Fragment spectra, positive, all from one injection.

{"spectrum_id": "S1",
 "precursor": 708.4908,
 "ms2": [[57.071, 0.36, "C4H9+ (*C(C)(C)C)"], [59.050, 0.12, "C3H7O+"], [69.034, 0.04, "C4H5O+"], [73.029, 0.08, "C3H5O2+"], [74.097, 0.10], [87.045, 0.24, "C4H7O2+"], [89.060, 1.00, "C4H9O2+ (*CCOCCO)"], [90.064, 0.05], [101.060, 0.04, "C5H9O2+"], [105.034, 0.28, "C7H5O+"], [113.060, 0.49, "C6H9O2+"], [121.065, 0.16, "C8H9O+"], [133.086, 0.32], [147.080, 0.12, "C10H11O+"], [149.096, 0.06, "C10H13O+"], [165.091, 0.07, "C10H13O2+"], [173.060, 0.11, "C11H9O2+"], [175.075, 0.05, "C11H11O2+"], [233.190, 0.21, "C16H25O+ (*CCOc1ccc(C(C)(C)CC(C)(C)C)cc1)"], [234.194, 0.05], [236.149, 0.05, "C10H22NO5+"], [277.217, 0.13, "C18H29O2+ (*CCOCCOc1ccc(C(C)(C)CC(C)(C)C)cc1)"], [621.418, 0.06]]}
Result: Likely Octoxynol-11, CC(C)(C)CC(C)(C)c1ccc(OCCOCCOCCOCCOCCOCCOCCOCCOCCOCCOCCO)cc1 (C36H66O12, [M+NH4]+). Class: Benzene and substituted derivatives. Eluted at 16.0 min.
Structure candidates for C36H66O12 [M+NH4]+, most likely first: Octoxynol-11, CC(C)(C)CC(C)(C)c1ccc(OCCOCCOCCOCCOCCOCCOCCOCCOCCOCCOCCO)cc1 0.72; CCCCCCCCc1ccc(OCCOCCOCCOCCOCCOCCOCCOCCOCCOCCOCCO)cc1 0.03; not listed 0.25

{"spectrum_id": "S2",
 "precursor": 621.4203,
 "ms2": [[105.034, 0.01, "C7H5O+"], [113.060, 0.01, "C6H9O2+"], [621.418, 1.00, "C30H62NaO11+ precursor"]]}
Result: [M+Na]+ of C30H62O11; a weak lead is CCCCCCCCCCOCCOCCOCCOCCOCCOCCOCCOCCOCCOCCO or something close to it. Class: Organooxygen compounds. Another ion of the same compound would help confirm this. Eluted at 16.0 min.

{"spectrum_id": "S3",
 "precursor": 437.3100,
 "ms2": [[89.060, 0.06, "C4H9O2+"], [199.169, 1.00, "C12H23O2+"], [200.173, 0.14], [357.261, 0.16], [358.264, 0.04]]}
Result: [M+H]+ of C22H44O8; best candidate, uncertain: CCCCCCCCCC(=O)OCCOCCOCCOCCOCCOCCO. Class: Fatty Acyls. Eluted at 15.4 min.
Structure candidates for C22H44O8 [M+H]+, most likely first: CCCCCCCCCC(=O)OCCOCCOCCOCCOCCOCCO 0.55; not listed 0.45

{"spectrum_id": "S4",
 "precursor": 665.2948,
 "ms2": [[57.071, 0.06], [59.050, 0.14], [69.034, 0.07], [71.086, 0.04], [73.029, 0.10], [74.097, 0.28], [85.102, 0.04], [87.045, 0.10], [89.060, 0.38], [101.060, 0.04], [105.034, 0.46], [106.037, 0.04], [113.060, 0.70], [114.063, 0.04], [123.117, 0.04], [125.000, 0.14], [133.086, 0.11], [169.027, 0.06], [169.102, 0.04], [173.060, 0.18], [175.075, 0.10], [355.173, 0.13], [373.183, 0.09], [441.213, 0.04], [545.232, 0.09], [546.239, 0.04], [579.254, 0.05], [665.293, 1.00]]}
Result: Small ions: 169.102 C13H13+, 123.117 C9H15+, 113.060 C6H9O2+, 101.060 C5H9O2+, 89.060 C4H9O2+, 87.045 C4H7O2+, 85.102 C6H13+, 74.097 C4H12N+, 73.029 C3H5O2+, 71.086 C5H11+, 69.034 C4H5O+, 59.050 C3H7O+, 57.071 C4H9+. Often a marker: 89.060 (polyethylene glycol unit); isomers are possible. No formula scored well. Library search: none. Eluted at 15.7 min.

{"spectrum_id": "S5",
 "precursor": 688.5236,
 "ms2": [[57.071, 0.12, "C4H9+"], [59.050, 0.13, "C3H7O+"], [69.034, 0.07, "C4H5O+"], [71.086, 0.16, "C5H11+"], [73.029, 0.07, "C3H5O2+"], [73.066, 0.06, "C4H9O+"], [83.086, 0.04, "C6H11+"], [85.102, 0.20, "C6H13+"], [87.045, 0.17, "C4H7O2+"], [89.060, 1.00, "C4H9O2+"], [90.064, 0.05], [101.060, 0.05, "C5H9O2+"], [105.034, 0.30, "C7H5O+"], [113.060, 0.62, "C6H9O2+"], [117.091, 0.05, "C6H13O2+"], [133.086, 0.26], [173.060, 0.10, "C11H9O2+"], [175.075, 0.06, "C11H11O2+"], [213.185, 0.25, "C13H25O2+"]]}
Result: [M+NH4]+ of C34H70O12; a weak lead is CCCCCCCCCCCCOCCOCCOCCOCCOCCOCCOCCOCCOCCOCCOCCO or something close to it. Class: Organooxygen compounds. Eluted at 15.9 min.
Structure candidates for C34H70O12 [M+NH4]+, most likely first: CCCCCCCCCCCCOCCOCCOCCOCCOCCOCCOCCOCCOCCOCCOCCO 0.38; CCCCCCOCCOCCOCCOCCOCCOCCOCCOCCOCCOCCOCCOCCCCCC 0.09; CCCCCCCOCCOCCOCCOCCOCCOCCOCCOCCOCCOCCOCCOCCCCC 0.04; not listed 0.49

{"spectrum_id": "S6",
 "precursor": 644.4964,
 "ms2": [[57.071, 0.17, "C4H9+"], [59.050, 0.05, "C3H7O+"], [71.086, 0.21, "C5H11+"], [73.066, 0.08, "C4H9O+"], [83.086, 0.04, "C6H11+"], [85.102, 0.20, "C6H13+"], [87.045, 0.12, "C4H7O2+"], [89.060, 1.00, "C4H9O2+"], [90.064, 0.05], [105.034, 0.15, "C7H5O+"], [107.071, 0.04, "C4H11O3+"], [113.060, 0.25, "C6H9O2+"], [117.091, 0.04], [133.086, 0.29], [173.060, 0.03], [177.112, 0.03], [213.185, 0.37, "C13H25O2+"], [214.188, 0.04]]}
Result: [M+NH4]+ of C32H66O11; a weak lead is CCCCCCCCCCCCOCCOCCOCCOCCOCCOCCOCCOCCOCCOCCO or something close to it. Class: Organooxygen compounds. Eluted at 16.0 min.
Structure candidates for C32H66O11 [M+NH4]+, most likely first: CCCCCCCCCCCCOCCOCCOCCOCCOCCOCCOCCOCCOCCOCCO 0.58; not listed 0.42

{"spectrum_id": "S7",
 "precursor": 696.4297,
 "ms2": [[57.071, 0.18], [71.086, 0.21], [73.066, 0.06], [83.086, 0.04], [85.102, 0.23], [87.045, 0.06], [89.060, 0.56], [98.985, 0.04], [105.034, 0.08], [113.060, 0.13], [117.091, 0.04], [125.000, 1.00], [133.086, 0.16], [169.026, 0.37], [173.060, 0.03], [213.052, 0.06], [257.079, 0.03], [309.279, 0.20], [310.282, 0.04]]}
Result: Small ions: 113.060 C6H9O2+, 89.060 C4H9O2+, 87.045 C4H7O2+, 85.102 C6H13+, 73.066 C4H9O+, 71.086 C5H11+, 57.071 C4H9+. Often a marker: 89.060 (polyethylene glycol unit); isomers are possible. No formula scored well. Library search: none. Eluted at 15.5 min.

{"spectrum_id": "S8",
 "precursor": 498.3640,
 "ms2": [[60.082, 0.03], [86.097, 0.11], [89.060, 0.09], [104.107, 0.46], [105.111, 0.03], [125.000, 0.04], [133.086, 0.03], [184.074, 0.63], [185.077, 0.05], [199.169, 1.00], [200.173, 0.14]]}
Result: Small ions: 104.107 C5H14NO+, 89.060 C4H9O2+, 86.097 C5H12N+. Often a marker: 104.107 (choline); isomers are possible. No formula scored well. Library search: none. Eluted at 15.4 min.

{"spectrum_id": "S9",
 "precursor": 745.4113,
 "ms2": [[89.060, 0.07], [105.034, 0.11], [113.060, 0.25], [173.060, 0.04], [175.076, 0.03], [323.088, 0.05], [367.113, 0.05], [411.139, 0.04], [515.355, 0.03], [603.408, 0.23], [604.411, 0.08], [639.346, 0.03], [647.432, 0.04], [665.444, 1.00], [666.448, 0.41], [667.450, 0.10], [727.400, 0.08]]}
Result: Mass differences fit HPO3 to 665.444. Small ions: 113.060 C6H9O2+, 89.060 C4H9O2+. No formula scored well. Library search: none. Eluted at 15.5 min.

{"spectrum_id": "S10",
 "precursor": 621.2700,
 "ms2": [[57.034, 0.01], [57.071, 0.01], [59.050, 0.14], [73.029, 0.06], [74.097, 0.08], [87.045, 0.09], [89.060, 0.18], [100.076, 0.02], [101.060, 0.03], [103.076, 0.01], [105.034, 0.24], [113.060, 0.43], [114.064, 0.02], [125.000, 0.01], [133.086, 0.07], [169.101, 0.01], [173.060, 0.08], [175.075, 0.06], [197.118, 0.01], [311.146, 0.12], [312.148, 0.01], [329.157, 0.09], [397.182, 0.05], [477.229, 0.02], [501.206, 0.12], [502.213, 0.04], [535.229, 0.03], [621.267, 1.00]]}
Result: Small ions: 113.060 C6H9O2+, 101.060 C5H9O2+, 89.060 C4H9O2+, 87.045 C4H7O2+, 74.097 C4H12N+, 73.029 C3H5O2+, 59.050 C3H7O+. Often a marker: 89.060 (polyethylene glycol unit); isomers are possible. No formula scored well. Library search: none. Eluted at 15.8 min.

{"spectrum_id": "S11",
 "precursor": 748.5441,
 "ms2": [[57.071, 0.19, "C4H9+"], [71.086, 0.24, "C5H11+"], [73.066, 0.10, "C4H9O+"], [83.086, 0.03], [85.102, 0.24, "C6H13+"], [87.045, 0.14, "C4H7O2+"], [89.060, 1.00, "C4H9O2+"], [90.064, 0.04], [105.034, 0.10, "C7H5O+"], [107.071, 0.03], [113.060, 0.17, "C6H9O2+"], [117.091, 0.06, "C6H13O2+"], [133.086, 0.25], [173.060, 0.03], [666.449, 0.06]]}
Result: [M+NH4]+ of C36H74O14; a weak lead is CCCCCCCCCCOCCOCCOCCOCCOCCOCCOCCOCCOCCOCCOCCOCCOCCO or something close to it. Eluted at 15.7 min.
Structure candidates for C36H74O14 [M+NH4]+, most likely first: CCCCCCCCCCOCCOCCOCCOCCOCCOCCOCCOCCOCCOCCOCCOCCOCCO 0.59; not listed 0.41

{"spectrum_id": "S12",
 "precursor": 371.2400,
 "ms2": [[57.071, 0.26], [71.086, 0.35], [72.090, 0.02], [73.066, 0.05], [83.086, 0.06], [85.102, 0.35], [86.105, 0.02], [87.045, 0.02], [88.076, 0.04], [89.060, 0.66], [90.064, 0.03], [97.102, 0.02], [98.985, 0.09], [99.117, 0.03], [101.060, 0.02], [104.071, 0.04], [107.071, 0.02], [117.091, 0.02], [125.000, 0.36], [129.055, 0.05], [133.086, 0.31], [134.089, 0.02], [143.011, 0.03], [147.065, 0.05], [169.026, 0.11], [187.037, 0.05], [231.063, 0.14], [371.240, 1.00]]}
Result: Small ions: 104.071 C4H10NO2+, 89.060 C4H9O2+, 88.076 C4H10NO+, 85.102 C6H13+, 83.086 C6H11+, 73.066 C4H9O+, 71.086 C5H11+, 57.071 C4H9+. Often a marker: 89.060 (polyethylene glycol unit); isomers are possible. No formula scored well. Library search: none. Eluted at 15.6 min.

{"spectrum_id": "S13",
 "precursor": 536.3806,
 "ms2": [[57.071, 0.04], [69.071, 0.05, "C5H9+"], [71.086, 0.04], [83.086, 0.06, "C6H11+"], [97.102, 0.05, "C7H13+"], [100.076, 0.08, "C5H10NO+"], [104.107, 0.03], [106.050, 0.18, "C3H8NO3+"], [118.050, 0.24, "C4H8NO3+"], [184.074, 0.05], [268.300, 1.00, "C18H38N+"], [269.303, 0.23], [356.316, 0.56, "C21H42NO3+ loss of C6H12O6"], [357.319, 0.15]]}
Result: Tentatively the lipid HexCer 21:0;O3 (C27H53NO9, [M+H]+). Eluted at 16.0 min.

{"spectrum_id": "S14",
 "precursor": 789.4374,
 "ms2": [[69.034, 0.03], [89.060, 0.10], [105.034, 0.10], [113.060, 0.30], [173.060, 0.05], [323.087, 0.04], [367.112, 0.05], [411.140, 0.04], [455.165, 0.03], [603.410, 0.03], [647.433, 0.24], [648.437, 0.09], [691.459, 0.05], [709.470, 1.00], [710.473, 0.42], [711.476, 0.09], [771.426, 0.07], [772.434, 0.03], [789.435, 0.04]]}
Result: Mass differences fit HPO3 to 709.470. Small ions: 113.060 C6H9O2+, 89.060 C4H9O2+. No formula scored well. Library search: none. Eluted at 15.5 min.

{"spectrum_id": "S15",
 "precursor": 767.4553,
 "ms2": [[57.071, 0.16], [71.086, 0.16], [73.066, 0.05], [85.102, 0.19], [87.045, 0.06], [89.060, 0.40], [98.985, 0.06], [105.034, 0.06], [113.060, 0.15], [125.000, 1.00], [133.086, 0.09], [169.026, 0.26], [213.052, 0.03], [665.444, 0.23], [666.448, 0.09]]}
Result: Small ions: 113.060 C6H9O2+, 89.060 C4H9O2+, 87.045 C4H7O2+, 85.102 C6H13+, 73.066 C4H9O+, 71.086 C5H11+, 57.071 C4H9+. Often a marker: 89.060 (polyethylene glycol unit); isomers are possible. No formula scored well. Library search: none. Eluted at 15.5 min.

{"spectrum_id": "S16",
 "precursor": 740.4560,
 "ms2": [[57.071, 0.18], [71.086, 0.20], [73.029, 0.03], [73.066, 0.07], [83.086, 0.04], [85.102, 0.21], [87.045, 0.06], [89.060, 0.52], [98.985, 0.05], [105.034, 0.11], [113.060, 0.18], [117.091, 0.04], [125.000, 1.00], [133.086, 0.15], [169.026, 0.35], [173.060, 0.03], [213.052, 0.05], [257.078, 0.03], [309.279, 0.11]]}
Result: Small ions: 113.060 C6H9O2+, 89.060 C4H9O2+, 87.045 C4H7O2+, 85.102 C6H13+, 73.066 C4H9O+, 71.086 C5H11+, 57.071 C4H9+. Often a marker: 89.060 (polyethylene glycol unit); isomers are possible. Ranked ion formulas (unconfirmed): C37H67NNaO12+, score 0.18. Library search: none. Eluted at 15.5 min.

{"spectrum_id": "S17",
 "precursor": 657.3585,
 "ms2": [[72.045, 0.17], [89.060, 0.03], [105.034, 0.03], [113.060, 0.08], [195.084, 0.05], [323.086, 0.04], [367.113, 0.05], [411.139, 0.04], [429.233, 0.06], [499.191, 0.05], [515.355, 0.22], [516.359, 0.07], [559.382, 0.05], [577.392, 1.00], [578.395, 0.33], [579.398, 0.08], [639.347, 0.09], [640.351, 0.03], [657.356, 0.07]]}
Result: Mass differences fit HPO3 to 577.392. Small ions: 72.045 C3H6NO+. No formula scored well. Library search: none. Eluted at 15.5 min.

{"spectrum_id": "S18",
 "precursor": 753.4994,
 "ms2": [[57.071, 0.01, "C4H9+"], [59.050, 0.02, "C3H7O+"], [69.034, 0.02, "C4H5O+"], [73.029, 0.01, "C3H5O2+"], [74.097, 0.03], [87.045, 0.02, "C4H7O2+"], [89.060, 0.07, "C4H9O2+"], [105.034, 0.09, "C7H5O+"], [113.060, 0.18, "C6H9O2+"], [114.064, 0.01], [125.000, 0.01], [133.086, 0.03], [149.060, 0.01], [169.101, 0.01, "C13H13+"], [173.060, 0.03, "C11H9O2+"], [175.076, 0.01, "C11H11O2+"], [179.107, 0.01, "C11H15O2+"], [197.117, 0.01], [241.144, 0.01, "C13H21O4+"], [753.497, 1.00, "C36H74NaO14+ precursor"]]}
Result: [M+Na]+ of C36H74O14; a weak lead is CCCCCCCCCCOCCOCCOCCOCCOCCOCCOCCOCCOCCOCCOCCOCCOCCO or something close to it. Class: Organooxygen compounds. Another ion of the same compound would help confirm this. Eluted at 15.7 min.

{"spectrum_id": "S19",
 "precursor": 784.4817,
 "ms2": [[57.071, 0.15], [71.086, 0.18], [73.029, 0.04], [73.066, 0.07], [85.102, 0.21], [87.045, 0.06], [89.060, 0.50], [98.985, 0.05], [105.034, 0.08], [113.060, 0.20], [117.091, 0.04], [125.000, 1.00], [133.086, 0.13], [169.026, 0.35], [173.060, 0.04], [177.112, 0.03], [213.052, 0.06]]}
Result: Small ions: 113.060 C6H9O2+, 89.060 C4H9O2+, 87.045 C4H7O2+, 85.102 C6H13+, 73.066 C4H9O+, 71.086 C5H11+, 57.071 C4H9+. Often a marker: 89.060 (polyethylene glycol unit); isomers are possible. No formula scored well. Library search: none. Eluted at 15.6 min.

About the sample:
Organism or sample type: Theonella swinhoei
Instrument: Q Exactive
Strain: yellow chemotype
Project: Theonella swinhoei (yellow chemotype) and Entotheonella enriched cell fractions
